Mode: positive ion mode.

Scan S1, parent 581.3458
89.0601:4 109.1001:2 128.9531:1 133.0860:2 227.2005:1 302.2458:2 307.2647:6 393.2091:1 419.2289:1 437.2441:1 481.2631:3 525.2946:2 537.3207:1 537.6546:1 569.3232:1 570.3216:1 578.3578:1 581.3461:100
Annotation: Ion formula probably C33H50NaO7+. This scan alone may not settle the call. tR 7.5 min.

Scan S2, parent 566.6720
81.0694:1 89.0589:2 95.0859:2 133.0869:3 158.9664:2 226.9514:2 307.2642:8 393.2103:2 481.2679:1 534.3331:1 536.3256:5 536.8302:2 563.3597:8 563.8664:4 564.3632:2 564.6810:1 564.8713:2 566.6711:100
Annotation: Likely inorganic or metal-containing ion. This scan alone may not settle the call. tR 7.5 min.

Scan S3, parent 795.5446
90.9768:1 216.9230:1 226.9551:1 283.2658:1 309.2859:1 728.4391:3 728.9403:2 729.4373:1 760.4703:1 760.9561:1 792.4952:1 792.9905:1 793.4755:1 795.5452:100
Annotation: Ion formula probably C39H80NaO14+. This ion alone may not settle the call. tR 7.6 min.

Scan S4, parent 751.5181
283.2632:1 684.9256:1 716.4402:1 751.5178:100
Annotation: Ion formula probably C37H76NaO13+. This ion alone may not settle the call. tR 7.7 min.

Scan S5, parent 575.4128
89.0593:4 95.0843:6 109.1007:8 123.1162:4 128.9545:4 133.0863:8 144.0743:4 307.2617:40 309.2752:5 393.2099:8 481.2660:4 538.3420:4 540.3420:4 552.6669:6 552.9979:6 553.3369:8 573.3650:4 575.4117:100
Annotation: Fragments with one fitting formula: 133.0863 C6H13O3+, 123.1162 C9H15+, 109.1007 C8H13+, 89.0593 C4H9O2+. tR 7.8 min.

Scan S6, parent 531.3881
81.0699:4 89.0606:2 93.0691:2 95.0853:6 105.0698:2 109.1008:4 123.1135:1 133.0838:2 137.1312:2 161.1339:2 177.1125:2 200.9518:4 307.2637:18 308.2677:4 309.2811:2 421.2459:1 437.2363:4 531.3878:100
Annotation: Fragments with one fitting formula: 109.1008 C8H13+, 105.0698 C8H9+, 95.0853 C7H11+, 81.0699 C6H9+. tR 7.8 min.

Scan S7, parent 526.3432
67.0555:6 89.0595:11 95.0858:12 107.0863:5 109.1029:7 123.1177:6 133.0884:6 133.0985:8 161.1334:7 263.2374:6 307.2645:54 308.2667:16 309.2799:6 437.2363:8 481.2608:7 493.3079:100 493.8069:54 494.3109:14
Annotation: Fragments with one fitting formula: 95.0858 C7H11+, 89.0595 C4H9O2+. tR 7.9 min.

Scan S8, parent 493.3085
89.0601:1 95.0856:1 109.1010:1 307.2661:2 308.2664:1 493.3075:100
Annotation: Ion formula probably C30H41N2O4+. This scan alone may not settle the call. tR 7.9 min.

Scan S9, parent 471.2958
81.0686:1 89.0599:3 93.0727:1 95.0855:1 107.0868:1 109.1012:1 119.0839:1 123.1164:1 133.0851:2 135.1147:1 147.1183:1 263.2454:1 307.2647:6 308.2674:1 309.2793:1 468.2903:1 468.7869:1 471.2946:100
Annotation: Ion formula probably C25H43O8+. tR 7.9 min.

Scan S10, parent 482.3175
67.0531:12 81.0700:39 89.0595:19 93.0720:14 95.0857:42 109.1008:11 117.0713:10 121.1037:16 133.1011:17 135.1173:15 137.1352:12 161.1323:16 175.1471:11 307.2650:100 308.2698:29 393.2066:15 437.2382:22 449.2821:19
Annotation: Fragments with one fitting formula: 161.1323 C12H17+, 133.1011 C10H13+, 109.1008 C8H13+, 95.0857 C7H11+, 89.0595 C4H9O2+, 81.0700 C6H9+. tR 7.9 min.

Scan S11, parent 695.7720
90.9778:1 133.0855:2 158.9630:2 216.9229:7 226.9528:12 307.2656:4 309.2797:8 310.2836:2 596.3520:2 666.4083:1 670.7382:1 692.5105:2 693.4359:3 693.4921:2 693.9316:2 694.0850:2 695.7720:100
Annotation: Likely inorganic or metal-containing ion. This scan alone may not settle the call. tR 8.4 min.

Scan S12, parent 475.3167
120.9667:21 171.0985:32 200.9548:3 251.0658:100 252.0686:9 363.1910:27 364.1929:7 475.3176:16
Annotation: Likely formula C23H49O6P ([M+Na]+, ion C23H49NaO6P+). Class: Organic phosphoric acids and derivatives. tR 8.5 min.
Peaks: 171.0985: C7H16NaO3+; 251.0658: C7H17NaO6P+; 363.1910: C15H33NaO6P+; 475.3176: precursor

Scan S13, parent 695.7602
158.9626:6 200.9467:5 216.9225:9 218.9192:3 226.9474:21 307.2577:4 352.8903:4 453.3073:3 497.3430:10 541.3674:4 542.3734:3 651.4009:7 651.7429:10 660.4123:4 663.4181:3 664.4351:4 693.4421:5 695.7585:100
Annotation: Likely inorganic or metal-containing ion. This scan alone may not settle the call. tR 9.1 min.

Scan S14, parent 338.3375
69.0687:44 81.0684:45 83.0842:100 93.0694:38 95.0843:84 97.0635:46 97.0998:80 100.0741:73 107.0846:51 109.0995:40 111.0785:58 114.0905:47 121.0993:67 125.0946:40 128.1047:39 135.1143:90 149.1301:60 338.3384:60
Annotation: Fragments with one fitting formula: 93.0694 C7H9+. tR 9.2 min.

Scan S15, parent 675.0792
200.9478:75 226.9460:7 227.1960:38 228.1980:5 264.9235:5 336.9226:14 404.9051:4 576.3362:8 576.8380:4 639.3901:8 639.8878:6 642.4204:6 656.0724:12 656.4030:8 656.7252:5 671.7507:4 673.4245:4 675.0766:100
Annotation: Likely inorganic or metal-containing ion. tR 9.3 min.

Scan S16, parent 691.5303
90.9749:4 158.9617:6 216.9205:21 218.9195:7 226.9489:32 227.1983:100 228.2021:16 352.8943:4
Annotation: Likely inorganic or metal-containing ion. tR 9.8 min.

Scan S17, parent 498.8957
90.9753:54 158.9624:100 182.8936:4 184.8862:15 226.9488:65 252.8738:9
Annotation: Likely inorganic or metal-containing ion. tR 9.8 min.

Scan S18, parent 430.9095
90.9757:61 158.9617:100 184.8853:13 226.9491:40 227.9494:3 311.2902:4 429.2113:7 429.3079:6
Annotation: Likely inorganic or metal-containing ion. tR 9.9 min.

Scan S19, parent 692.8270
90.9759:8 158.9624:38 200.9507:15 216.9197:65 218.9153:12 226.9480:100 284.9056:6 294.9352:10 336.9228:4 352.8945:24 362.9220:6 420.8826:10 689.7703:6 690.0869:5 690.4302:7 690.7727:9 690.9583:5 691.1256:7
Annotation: Likely inorganic or metal-containing ion. tR 10.0 min.

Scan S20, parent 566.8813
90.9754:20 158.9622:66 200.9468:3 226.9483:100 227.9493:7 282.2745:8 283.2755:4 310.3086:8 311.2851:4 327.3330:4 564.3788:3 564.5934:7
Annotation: Likely inorganic or metal-containing ion. tR 10.1 min.

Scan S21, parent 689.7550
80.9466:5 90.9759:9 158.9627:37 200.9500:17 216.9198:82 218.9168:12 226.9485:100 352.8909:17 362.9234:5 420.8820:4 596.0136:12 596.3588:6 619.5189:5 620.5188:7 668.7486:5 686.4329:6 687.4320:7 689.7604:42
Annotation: Likely inorganic or metal-containing ion. tR 10.1 min.

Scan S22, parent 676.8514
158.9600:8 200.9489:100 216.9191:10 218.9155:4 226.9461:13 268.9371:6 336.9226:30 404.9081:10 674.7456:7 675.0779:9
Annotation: Likely inorganic or metal-containing ion. tR 10.2 min.

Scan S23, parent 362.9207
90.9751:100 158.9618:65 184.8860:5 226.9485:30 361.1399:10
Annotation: Likely inorganic or metal-containing ion. tR 10.3 min.

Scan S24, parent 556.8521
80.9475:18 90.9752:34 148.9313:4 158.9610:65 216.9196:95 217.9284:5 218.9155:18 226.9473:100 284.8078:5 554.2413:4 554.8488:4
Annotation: Likely inorganic or metal-containing ion. tR 10.3 min.

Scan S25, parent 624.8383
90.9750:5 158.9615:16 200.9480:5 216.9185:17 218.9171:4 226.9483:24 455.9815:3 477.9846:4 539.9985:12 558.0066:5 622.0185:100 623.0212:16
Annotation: Likely inorganic or metal-containing ion. tR 10.3 min.

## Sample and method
Source given for the study: Marine Sediment
MS platform: impact
Method: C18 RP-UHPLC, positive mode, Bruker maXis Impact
Material: marine reef sediment
Extract: 50% methanol
Project: SEED Sediment Samples Dec 2018
Repository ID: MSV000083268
